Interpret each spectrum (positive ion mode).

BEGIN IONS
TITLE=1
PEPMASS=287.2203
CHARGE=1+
63.0002 36
67.9821 16
69.0704 264 C5H9+
91.0545 93 C7H7+
95.0494 130 C6H7O+
98.9843 89
107.0492 298 C7H7O+
111.1166 255 C8H15+
119.0854 999 C9H11+
124.9994 47
127.0384 29
135.0801 311 C9H11O+
160.9763 23
162.9736 28
163.0097 18
166.9623 80
177.0667 20
184.9735 21
246.2092 19
END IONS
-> Likely 2,2,4-Trimethyl-1,3-pentadienol diisobutyrate, CC(C)C(=O)OCC(C)(C)C(OC(=O)C(C)C)C(C)C (C16H30O4, [M+H]+). (p = 0.81). It comes off at 102 s.
Chance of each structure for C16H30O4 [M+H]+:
  0.81 2,2,4-Trimethyl-1,3-pentadienol diisobutyrate, CC(C)C(=O)OCC(C)(C)C(OC(=O)C(C)C)C(C)C
  0.19 none of these

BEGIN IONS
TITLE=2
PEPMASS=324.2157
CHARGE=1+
57.0706 41 C4H9+
65.0610 24
65.9146 21
69.0340 40 C4H5O+
85.0288 267 C4H5O2+
97.0288 103 C5H5O2+
99.0439 23
127.0387 99 C6H7O3+
132.9594 28
136.9921 25
141.8802 26
149.0228 999 C8H5O3+
150.0267 35
158.9732 47
174.9688 49
203.9923 41
204.9805 46
204.9999 105
232.9645 119
233.0676 37
240.1508 29
250.9732 31
260.9594 33
END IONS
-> Ion formula C18H30NO4+; adduct and structure open. Likely class: Benzene and substituted derivatives. This scan alone may not settle the call. (p = 0.97). It comes off at 105 s.
Chance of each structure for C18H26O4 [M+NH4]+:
  0.28 Dipentyl phthalate, CCCCCOC(=O)c1ccccc1C(=O)OCCCCC
  0.04 Monoisodecyl phthalate, CC(C)CCCCCCCOC(=O)c1ccccc1C(=O)O
  0.03 CC(C)CCCOC(=O)c1ccccc1C(=O)OCC(C)C
  0.65 none of these

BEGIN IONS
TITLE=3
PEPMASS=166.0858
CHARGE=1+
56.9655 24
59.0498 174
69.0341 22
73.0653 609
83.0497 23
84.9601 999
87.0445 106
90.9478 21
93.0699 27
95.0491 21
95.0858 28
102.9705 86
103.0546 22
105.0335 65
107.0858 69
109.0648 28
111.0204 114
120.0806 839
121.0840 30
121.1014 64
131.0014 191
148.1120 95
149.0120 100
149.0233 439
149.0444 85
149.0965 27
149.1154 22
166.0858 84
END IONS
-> Likely Phenylalanine, NC(Cc1ccccc1)C(=O)O (C9H11NO2, [M+H]+). Some main peaks are unassigned, so the spectrum may be mixed. It comes off at 98 s.

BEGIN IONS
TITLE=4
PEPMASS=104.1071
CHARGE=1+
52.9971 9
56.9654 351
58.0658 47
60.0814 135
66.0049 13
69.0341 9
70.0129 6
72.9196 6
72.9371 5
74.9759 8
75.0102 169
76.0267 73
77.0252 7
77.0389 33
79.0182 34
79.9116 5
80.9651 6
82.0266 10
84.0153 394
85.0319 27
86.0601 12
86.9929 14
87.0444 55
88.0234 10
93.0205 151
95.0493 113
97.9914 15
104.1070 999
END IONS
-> Ion formula probably C5H14NO+. Some main peaks are unassigned, so the spectrum may be mixed. It comes off at 101 s.

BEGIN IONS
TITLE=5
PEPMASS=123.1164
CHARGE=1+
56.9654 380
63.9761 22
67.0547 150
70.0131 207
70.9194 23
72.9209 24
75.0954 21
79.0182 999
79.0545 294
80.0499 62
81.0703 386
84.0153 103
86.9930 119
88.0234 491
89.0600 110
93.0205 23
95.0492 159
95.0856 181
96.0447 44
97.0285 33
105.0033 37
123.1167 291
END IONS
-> Ion formula probably C9H15+. Some main peaks are unassigned, so the spectrum may be mixed. It comes off at 102 s.

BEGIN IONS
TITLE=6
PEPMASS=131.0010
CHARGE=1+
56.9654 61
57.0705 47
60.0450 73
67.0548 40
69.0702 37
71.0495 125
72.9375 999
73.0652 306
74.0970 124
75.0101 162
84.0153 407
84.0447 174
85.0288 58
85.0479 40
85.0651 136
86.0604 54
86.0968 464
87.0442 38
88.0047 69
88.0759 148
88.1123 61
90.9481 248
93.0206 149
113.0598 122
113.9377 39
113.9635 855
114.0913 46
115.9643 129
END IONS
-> No confident match or formula. It comes off at 102 s.

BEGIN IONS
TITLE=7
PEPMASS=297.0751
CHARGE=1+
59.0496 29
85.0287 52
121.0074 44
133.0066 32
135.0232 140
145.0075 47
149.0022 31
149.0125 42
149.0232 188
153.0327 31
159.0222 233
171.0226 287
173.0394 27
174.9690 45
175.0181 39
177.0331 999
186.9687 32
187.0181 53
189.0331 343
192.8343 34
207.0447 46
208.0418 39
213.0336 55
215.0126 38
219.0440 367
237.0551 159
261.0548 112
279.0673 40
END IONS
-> Reads as metal adduct ion. (p = 0.66). It comes off at 101 s.

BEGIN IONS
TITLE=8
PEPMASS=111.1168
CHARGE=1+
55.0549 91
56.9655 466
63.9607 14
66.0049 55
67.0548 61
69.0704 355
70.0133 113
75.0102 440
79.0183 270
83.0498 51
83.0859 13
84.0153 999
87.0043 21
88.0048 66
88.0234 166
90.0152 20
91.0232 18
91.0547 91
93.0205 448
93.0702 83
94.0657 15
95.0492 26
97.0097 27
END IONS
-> Ion formula probably C8H15+. This scan alone may not settle the call. Some main peaks are unassigned, so the spectrum may be mixed. It comes off at 100 s.

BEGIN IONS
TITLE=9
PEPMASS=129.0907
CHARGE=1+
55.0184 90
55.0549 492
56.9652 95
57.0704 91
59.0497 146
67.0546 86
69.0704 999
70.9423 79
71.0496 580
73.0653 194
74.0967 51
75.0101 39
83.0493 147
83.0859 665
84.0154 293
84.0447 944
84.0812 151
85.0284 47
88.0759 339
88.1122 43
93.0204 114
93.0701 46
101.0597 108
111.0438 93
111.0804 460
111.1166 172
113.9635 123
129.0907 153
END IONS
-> Precursor loses H2O to 111.0804, CH2O2 to 83.0859, C2H6O to 83.0493, C2H4O2 to 69.0704. Small ions: 111.0804 C7H11O+, 101.0597 C5H9O2+, 88.0759 C4H10NO+, 84.0812 C5H10N+, 84.0447 C4H6NO+, 83.0859 C6H11+, 83.0493 C5H7O+, 73.0653 C4H9O+, 71.0496 C4H7O+, 69.0704 C5H9+, 67.0546 C5H7+, 59.0497 C3H7O+, 57.0704 C4H9+, 55.0549 C4H7+, 55.0184 C3H3O+. Commonly read as 84.0812 (lysine or pipecolate immonium), 84.0447 (glutamate or glutamine fragment), though other structures fit. It comes off at 104 s.

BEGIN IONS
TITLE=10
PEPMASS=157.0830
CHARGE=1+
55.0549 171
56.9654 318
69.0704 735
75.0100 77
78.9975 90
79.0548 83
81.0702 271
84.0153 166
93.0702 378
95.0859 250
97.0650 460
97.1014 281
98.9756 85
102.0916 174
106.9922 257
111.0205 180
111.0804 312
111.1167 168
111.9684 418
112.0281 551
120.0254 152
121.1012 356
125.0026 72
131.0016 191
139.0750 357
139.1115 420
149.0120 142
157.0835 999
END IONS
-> Ion formula probably C6H14NaO3+. This scan alone may not settle the call. Some main peaks are unassigned, so the spectrum may be mixed. It comes off at 99 s.

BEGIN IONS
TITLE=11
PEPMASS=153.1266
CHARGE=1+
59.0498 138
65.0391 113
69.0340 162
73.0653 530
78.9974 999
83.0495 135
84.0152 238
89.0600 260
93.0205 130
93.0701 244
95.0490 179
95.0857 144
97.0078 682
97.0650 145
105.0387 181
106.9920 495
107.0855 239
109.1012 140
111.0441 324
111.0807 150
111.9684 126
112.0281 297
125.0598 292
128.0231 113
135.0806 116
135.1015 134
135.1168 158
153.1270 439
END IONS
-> Likely formula C10H16O ([M+H]+, ion C10H17O+). Some main peaks are unassigned, so the spectrum may be mixed. It comes off at 102 s.

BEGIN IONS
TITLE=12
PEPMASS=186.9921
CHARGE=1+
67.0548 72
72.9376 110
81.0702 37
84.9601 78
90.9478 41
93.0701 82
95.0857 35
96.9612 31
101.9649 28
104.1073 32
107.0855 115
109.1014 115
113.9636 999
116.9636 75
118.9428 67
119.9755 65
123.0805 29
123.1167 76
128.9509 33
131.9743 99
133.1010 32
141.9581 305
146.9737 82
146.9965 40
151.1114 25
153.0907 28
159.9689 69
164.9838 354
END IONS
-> Reads as inorganic or metal-containing ion. (p = 0.80). It comes off at 101 s.

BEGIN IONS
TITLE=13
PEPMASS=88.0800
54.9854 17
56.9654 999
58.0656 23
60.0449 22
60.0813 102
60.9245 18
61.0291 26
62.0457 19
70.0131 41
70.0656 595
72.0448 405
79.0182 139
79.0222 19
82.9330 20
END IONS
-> Unassigned. It comes off at 102 s.

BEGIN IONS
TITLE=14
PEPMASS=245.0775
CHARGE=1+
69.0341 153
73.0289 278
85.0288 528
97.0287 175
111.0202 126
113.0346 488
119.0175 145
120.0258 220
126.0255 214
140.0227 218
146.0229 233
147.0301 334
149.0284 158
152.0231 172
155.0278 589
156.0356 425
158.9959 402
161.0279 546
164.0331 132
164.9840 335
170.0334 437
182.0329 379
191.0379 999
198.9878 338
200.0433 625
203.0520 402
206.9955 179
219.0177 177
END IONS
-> Ion formula probably C12H14NaO4+. This scan alone may not settle the call. Some main peaks are unassigned, so the spectrum may be mixed. It comes off at 98 s.

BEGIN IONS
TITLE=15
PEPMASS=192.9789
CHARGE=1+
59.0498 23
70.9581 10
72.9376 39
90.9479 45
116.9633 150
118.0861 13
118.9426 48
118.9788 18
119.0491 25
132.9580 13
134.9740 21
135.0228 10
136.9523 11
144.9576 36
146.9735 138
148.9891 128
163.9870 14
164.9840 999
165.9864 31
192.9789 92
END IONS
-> Reads as inorganic or metal-containing ion. (p = 0.80). It comes off at 100 s.

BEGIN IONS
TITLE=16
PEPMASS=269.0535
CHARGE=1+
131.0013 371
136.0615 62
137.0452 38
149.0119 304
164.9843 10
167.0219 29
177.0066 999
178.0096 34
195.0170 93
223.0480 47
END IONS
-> Reads as metal adduct ion. (p = 0.77). It comes off at 100 s.

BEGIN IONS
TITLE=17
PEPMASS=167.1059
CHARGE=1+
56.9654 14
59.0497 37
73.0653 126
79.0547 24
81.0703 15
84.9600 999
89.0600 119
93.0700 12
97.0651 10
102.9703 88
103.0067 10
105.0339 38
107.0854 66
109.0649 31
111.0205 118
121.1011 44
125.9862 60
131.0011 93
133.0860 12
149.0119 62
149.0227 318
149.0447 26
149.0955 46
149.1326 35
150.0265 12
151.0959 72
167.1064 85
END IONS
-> Likely formula C10H14O2 ([M+H]+, ion C10H15O2+). Some main peaks are unassigned, so the spectrum may be mixed. It comes off at 102 s.

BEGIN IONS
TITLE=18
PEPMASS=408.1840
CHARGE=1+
86.0967 43
129.0518 22
130.1588 37
167.0698 999 C9H11O3+
168.0737 42
181.0858 102 C10H13O3+
193.0854 29
211.0955 144 C11H15O4+
228.9686 79
258.9619 21
274.9726 21
316.9828 261
334.9946 113
344.9635 21
END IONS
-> Tentatively COc1cc(CC(O)CO)cc(OC)c1OC1OC(CO)C(O)C(O)C1O or a related isomer (C17H26O10, [M+NH4]+). (p = 0.52). It comes off at 98 s.
Chance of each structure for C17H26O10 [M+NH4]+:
  0.50 COc1cc(CC(O)CO)cc(OC)c1OC1OC(CO)C(O)C(O)C1O
  0.10 Todatriol glucoside, COc1cc(CC(O)COC2OC(CO)C(O)C(O)C2O)cc(O)c1OC
  0.06 COc1cc(CC(O)COC2OC(CO)C(O)C(O)C2O)cc(OC)c1O
  0.34 none of these

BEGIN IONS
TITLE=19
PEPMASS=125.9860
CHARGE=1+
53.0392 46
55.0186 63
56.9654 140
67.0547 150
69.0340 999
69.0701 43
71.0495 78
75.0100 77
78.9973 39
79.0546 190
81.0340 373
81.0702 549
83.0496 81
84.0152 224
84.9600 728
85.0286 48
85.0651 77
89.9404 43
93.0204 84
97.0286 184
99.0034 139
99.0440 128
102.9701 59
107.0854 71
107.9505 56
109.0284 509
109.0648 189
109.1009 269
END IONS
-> No confident match or formula. It comes off at 98 s.

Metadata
Listed for the study as a whole: Bacteria, Fungi
MS platform: Q Exactive Plus
Material: building material coupon swab
Setting: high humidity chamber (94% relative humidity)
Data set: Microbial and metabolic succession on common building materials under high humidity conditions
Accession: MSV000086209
